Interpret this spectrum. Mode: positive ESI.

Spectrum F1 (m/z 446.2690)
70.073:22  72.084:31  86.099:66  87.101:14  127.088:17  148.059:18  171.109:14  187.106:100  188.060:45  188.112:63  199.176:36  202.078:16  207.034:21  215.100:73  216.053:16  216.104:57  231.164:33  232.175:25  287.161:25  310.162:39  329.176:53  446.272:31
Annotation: Composition C20H37N4O7+; not identified further. What was isolated is the M+1 isotope of that ion. tR 579 s.

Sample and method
Source given for the study: vinegar
Instrument: Agilent 5977B,  TripleTOF5600
Material: commercial vinegar
Dataset: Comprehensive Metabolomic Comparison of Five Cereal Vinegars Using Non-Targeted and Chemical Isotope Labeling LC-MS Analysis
Keywords: GC-MS, LC-MS
